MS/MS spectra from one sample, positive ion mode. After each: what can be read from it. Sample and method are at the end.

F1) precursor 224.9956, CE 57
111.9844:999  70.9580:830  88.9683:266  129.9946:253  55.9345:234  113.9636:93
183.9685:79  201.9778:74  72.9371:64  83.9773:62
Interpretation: Reads as inorganic or metal-containing ion. Retention 5.2 min.

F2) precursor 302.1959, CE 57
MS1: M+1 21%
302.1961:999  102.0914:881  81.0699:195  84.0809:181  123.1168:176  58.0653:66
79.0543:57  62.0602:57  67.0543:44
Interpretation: Tentatively CC1(C)CC(OC(=O)CCC(=O)O)CC(C)(C)N1CCO (C15H27NO5, [M+H]+). Retention 5.3 min.
Candidates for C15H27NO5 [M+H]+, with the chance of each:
CC1(C)CC(OC(=O)CCC(=O)O)CC(C)(C)N1CCO: 0.63
CC1(C)CC(O)CC(C)(C)N1CCOC(=O)CCC(=O)O: 0.05
CCON1C(C)(C)CC(OC(=O)CCC(=O)O)CC1(C)C: 0.04
CC(O)N1C(C)(C)CC(OC(=O)CCC(=O)O)CC1(C)C: 0.03
not listed: 0.25
Fragment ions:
58.0653 C3H8N+
62.0602 C2H8NO+
67.0543 C5H7+
79.0543 C6H7+
81.0699 C6H9+
84.0809 C5H10N+
102.0914 C5H12NO+
123.1168 C9H15+
302.1961 precursor

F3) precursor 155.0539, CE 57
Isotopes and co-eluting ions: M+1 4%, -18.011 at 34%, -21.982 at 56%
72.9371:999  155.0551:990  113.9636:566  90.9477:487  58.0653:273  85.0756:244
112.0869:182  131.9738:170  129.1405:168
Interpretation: Reads as inorganic or metal-containing ion. Retention 5.5 min.

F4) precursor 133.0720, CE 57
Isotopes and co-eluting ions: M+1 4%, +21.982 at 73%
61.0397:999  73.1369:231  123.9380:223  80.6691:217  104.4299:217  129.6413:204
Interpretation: Composition C3H9N4O2+; not identified further. A better scan would help confirm this. Some main peaks are unassigned, so the spectrum may be mixed. Retention 5.6 min.

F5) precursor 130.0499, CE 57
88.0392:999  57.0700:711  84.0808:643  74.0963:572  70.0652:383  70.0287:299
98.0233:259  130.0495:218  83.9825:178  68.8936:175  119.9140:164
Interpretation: Tentative composition C5H8NO3+. The spectrum may be mixed. Retention 5.9 min.

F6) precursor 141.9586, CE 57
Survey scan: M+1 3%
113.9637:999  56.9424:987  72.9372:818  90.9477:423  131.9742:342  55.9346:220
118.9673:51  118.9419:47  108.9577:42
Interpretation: Reads as inorganic or metal-containing ion. Retention 6.0 min.

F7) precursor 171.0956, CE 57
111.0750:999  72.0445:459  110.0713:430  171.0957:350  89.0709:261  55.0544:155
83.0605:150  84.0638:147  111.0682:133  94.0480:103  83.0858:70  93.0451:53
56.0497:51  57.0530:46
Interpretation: Composition C7H12N3O2+; not identified further. Likely class: Carboxylic acids and derivatives. What was isolated is the M+1 isotope of that ion. The spectrum may be mixed. Retention 6.4 min.

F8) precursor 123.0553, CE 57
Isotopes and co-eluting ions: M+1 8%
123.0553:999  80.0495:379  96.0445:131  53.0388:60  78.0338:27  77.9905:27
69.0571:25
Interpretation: [M+H]+ of C6H6N2O, probably Nicotinamide, NC(=O)c1cccnc1. Likely class: Pyridines and derivatives. Retention 6.5 min.
Candidates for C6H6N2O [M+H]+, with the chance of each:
Nicotinamide, NC(=O)c1cccnc1: 0.87
not listed: 0.13
Fragment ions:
53.0388 C4H5+ (C2H2N2O lost)
78.0338 C5H4N+ (CH3NO lost)
80.0495 C5H6N+ (HNCO lost)
96.0445 C5H6NO+ (HCN lost)
123.0553 precursor

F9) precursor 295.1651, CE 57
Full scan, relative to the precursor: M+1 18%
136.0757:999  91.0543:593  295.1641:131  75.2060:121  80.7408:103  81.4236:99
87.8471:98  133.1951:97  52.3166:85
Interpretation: [M+H]+ of C15H22N2O4; probably H-Tyr-Leu-OH, CC(C)CC(NC(=O)C(N)Cc1ccc(O)cc1)C(=O)O or a near isomer. A better scan would help confirm this. Retention 6.6 min.
Candidates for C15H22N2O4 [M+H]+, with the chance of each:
H-Tyr-Leu-OH, CC(C)CC(NC(=O)C(N)Cc1ccc(O)cc1)C(=O)O: 0.36
H-Tyr-Ile-OH, CCC(C)C(NC(=O)C(N)Cc1ccc(O)cc1)C(=O)O: 0.08
not listed: 0.56
Fragment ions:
91.0543 C7H7+
136.0757 C8H10NO+
295.1641 precursor

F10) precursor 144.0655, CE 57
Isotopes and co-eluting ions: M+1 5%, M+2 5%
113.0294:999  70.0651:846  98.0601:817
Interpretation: Composition C6H10NO3+; not identified further. Retention 6.7 min.
Candidates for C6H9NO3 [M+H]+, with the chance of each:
O=C1CCCC(C(=O)O)N1: 0.11
not listed: 0.89
Fragment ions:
70.0651 C4H8N+ (C2H2O3 lost)
98.0601 C5H8NO+ (CH2O2 lost)

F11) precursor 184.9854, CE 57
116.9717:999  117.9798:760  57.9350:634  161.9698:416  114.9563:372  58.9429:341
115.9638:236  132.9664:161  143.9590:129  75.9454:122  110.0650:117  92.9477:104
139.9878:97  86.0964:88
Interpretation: Reads as inorganic or metal-containing ion. Retention 7.0 min.

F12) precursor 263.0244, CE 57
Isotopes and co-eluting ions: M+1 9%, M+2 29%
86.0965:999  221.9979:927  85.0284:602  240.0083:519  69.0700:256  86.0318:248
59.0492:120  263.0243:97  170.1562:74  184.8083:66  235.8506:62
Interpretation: Fragments with one fitting formula: 59.0492 C3H7O+. Retention 7.2 min.

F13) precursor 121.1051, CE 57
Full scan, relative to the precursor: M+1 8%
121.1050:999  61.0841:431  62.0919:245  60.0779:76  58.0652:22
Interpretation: Mass differences fit C2H4O2 to 61.0841. Retention 7.2 min.

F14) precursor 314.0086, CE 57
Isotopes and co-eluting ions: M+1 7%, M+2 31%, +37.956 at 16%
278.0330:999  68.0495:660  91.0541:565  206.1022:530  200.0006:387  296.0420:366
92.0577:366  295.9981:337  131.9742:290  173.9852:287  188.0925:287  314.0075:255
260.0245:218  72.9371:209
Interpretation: Mass differences fit H2O to 295.9981, HCl to 278.0330. Fragments with one fitting formula: 91.0541 C7H7+, 68.0495 C4H6N+. Possible markers: 91.0541 (benzyl or tropylium). Retention 7.3 min.

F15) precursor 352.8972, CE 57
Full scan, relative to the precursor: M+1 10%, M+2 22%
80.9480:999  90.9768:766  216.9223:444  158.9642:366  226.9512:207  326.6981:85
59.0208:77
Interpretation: Reads as inorganic or metal-containing ion. Retention 7.5 min.

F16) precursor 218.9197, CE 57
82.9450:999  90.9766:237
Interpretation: Reads as inorganic or metal-containing ion. A better scan would help confirm this. Retention 7.5 min.

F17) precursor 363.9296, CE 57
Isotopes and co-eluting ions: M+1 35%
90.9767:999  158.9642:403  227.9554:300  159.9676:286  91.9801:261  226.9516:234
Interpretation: Reads as inorganic or metal-containing ion. Retention 7.6 min.

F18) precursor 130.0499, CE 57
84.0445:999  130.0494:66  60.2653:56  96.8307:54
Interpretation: Ion C5H8NO3+, likely [M+H]+ of C5H7NO3; structure open. A better scan would help confirm this. The spectrum may be mixed. Retention 7.6 min.
Candidates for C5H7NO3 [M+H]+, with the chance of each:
Pyroglutamic acid, O=C1CCC(C(=O)O)N1: 0.25
not listed: 0.75
Fragment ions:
84.0445 C4H6NO+ (CH2O2 lost)
130.0494 precursor

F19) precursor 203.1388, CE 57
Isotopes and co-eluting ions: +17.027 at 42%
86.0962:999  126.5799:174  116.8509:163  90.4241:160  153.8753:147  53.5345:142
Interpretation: Ion C9H19N2O3+, likely [M+H]+ of C9H18N2O3; structure open. Likely class: Carboxylic acids and derivatives. Retention 7.7 min.
Candidates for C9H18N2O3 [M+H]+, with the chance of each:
Leu-ala, CC(C)CC(N)C(=O)NC(C)C(=O)O: 0.35
Ala-Leu, CC(C)CC(NC(=O)C(C)N)C(=O)O: 0.05
Ala-Ile, CCC(C)C(NC(=O)C(C)N)C(=O)O: 0.04
not listed: 0.56
Fragment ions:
86.0962 C5H12N+

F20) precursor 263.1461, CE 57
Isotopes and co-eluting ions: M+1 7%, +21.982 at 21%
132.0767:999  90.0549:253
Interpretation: [2M+H]+ of C4H9N3O2, probably Creatine, CN(CC(=O)O)C(=N)N. Likely class: Carboxylic acids and derivatives. This ion alone may not settle the call. Retention 8.1 min.
Fragment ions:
90.0549 C3H8NO2+
132.0767 C4H10N3O2+

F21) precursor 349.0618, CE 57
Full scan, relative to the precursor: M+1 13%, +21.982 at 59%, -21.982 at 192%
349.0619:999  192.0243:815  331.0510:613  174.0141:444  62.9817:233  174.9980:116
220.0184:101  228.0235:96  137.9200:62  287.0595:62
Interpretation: Formula candidates: C12H18N2O6PS+ (76% of fragment height). Mass differences fit H2O to 331.0510, C5H7NO3 to 220.0184. Retention 8.2 min.

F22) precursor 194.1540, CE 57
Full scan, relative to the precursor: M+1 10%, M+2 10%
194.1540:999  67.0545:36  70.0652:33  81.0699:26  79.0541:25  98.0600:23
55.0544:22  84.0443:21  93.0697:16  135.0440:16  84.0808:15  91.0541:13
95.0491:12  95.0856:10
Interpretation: Ion C12H20NO+, likely [M+H]+ of C12H19NO; structure open. Retention 8.2 min.
Candidates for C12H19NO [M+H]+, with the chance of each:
1-azatricyclo[7.3.1.05,13]tridecan-2-one, O=C1CCC2CCCC3CCCN1C32: 0.15
4-methyl-9-azatricyclo[7.3.0.03,5]dodecan-8-one, CC1C2CCC(=O)N3CCCC3CC12: 0.06
C=CCC1CCCC(=O)N2CCCC12: 0.05
not listed: 0.74
Fragment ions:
55.0544 C4H7+
67.0545 C5H7+
70.0652 C4H8N+
79.0541 C6H7+
81.0699 C6H9+
84.0443 C4H6NO+
84.0808 C5H10N+
91.0541 C7H7+
93.0697 C7H9+
95.0491 C6H7O+ (C6H13N lost)
95.0856 C7H11+ (C5H9NO lost)
98.0600 C5H8NO+ (C7H12 lost)
194.1540 precursor

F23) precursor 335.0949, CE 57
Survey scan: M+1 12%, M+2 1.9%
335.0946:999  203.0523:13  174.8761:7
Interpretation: Composition C11H20NaO10+; not identified further. A better scan would help confirm this. Retention 8.3 min.
Candidates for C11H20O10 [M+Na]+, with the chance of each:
Vicianose, OC1COC(OCC2OC(O)C(O)C(O)C2O)C(O)C1O: 0.21
Glcp-(1<->1)-Xylp, OCC1OC(OC2OCC(O)C(O)C2O)C(O)C(O)C1O: 0.03
not listed: 0.76
Fragment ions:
203.0523 C6H12NaO6+
335.0946 precursor

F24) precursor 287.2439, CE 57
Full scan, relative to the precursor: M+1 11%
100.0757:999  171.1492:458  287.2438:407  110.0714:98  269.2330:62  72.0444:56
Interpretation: [M+H]+ of C14H30N4O2, probably N1,N12-Diacetylspermine, CC(=O)NCCCNCCCCNCCCNC(C)=O. Likely class: Carboximidic acids and derivatives. Retention 8.5 min.
Candidates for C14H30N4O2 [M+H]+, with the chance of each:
N1,N12-Diacetylspermine, CC(=O)NCCCNCCCCNCCCNC(C)=O: 0.72
not listed: 0.28
Fragment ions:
72.0444 C3H6NO+
100.0757 C5H10NO+ from *CCCNC(C)=O
110.0714 C5H8N3+
171.1492 C9H19N2O+ from *CCCCNCCCNC(C)=O
269.2330 C14H29N4O+ (H2O lost)
287.2438 precursor

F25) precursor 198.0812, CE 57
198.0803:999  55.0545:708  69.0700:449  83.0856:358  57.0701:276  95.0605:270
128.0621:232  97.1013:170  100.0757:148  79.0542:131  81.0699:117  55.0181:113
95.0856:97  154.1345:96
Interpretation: Fragments with one fitting formula: 95.0856 C7H11+, 95.0605 C5H7N2+, 83.0856 C6H11+, 81.0699 C6H9+, 79.0542 C6H7+, 69.0700 C5H9+, 57.0701 C4H9+, 55.0545 C4H7+. The spectrum may be mixed. Retention 8.6 min.

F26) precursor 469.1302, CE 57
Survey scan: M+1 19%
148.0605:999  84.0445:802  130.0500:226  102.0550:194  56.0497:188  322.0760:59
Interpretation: Formula candidates: C16H25N2O14+ (91% of fragment height). Top candidate: [M+H]+ of C16H24N2O14. Under C16H25N2O14+: main product ions: 322.0760 C11H16NO10+, 148.0605 C5H10NO4+, 130.0500 C5H8NO3+, 102.0550 C4H8NO2+, 84.0445 C4H6NO+, 56.0497 C3H6N+. Retention 8.8 min.

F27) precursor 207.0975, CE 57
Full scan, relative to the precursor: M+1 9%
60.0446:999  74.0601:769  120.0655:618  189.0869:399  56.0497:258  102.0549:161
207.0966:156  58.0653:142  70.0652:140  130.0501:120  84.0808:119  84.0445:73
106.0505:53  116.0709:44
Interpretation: [M+H]+ of C7H14N2O5; probably Serinylthreonine, CC(O)C(NC(=O)C(N)CO)C(=O)O or a near isomer. Retention 9.1 min.
Candidates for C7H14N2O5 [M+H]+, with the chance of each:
Serinylthreonine, CC(O)C(NC(=O)C(N)CO)C(=O)O: 0.71
not listed: 0.29
Fragment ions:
56.0497 C3H6N+
58.0653 C3H8N+
60.0446 C2H6NO+
70.0652 C4H8N+
74.0601 C3H8NO+
84.0445 C4H6NO+
84.0808 C5H10N+
102.0549 C4H8NO2+
106.0505 C3H8NO3+
116.0709 C5H10NO2+ (C2H5NO3 lost)
120.0655 C4H10NO3+ (C3H5NO2 lost)
130.0501 C5H8NO3+ (C2H7NO2 lost)
189.0869 C7H13N2O4+ (H2O lost)
207.0966 precursor

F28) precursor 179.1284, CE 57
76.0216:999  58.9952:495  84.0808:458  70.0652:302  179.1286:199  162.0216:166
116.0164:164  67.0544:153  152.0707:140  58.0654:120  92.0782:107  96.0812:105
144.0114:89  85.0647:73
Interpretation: Reads as multiply charged ion. This ion alone may not settle the call. Retention 9.1 min.

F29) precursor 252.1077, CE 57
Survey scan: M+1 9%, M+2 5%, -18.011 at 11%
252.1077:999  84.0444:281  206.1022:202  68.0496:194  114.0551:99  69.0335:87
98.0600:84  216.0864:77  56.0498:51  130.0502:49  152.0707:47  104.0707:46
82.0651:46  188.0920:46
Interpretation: Tentatively O=C(O)CCC(NCC(O)C(O)CO)C(=O)O (C9H17NO7, [M+H]+). Likely class: Carboxylic acids and derivatives. Retention 9.2 min.
Candidates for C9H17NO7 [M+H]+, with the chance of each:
O=C(O)CCC(NCC(O)C(O)CO)C(=O)O: 0.60
not listed: 0.40
Fragment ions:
56.0498 C3H6N+
68.0496 C4H6N+
69.0335 C4H5O+
82.0651 C5H8N+
84.0444 C4H6NO+
98.0600 C5H8NO+
104.0707 C4H10NO2+
114.0551 C5H8NO2+
130.0502 C5H8NO3+
152.0707 C8H10NO2+
188.0920 C8H14NO4+ (CH2O2 + H2O lost)
206.1022 C8H16NO5+ (CH2O2 lost)
216.0864 C9H14NO5+ (2 H2O lost)
252.1077 precursor

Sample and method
Species: Homo sapiens
MS platform: Thermo Q Exactive HF hybrid Orbitrap
Study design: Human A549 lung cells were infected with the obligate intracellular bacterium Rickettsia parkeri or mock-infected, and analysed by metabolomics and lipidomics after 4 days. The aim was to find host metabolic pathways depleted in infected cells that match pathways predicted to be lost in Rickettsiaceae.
Run details: strain: A549; time: 4 days; material: A549 cells; treatment: mock infection (DMEM only); genotype: Human
Study: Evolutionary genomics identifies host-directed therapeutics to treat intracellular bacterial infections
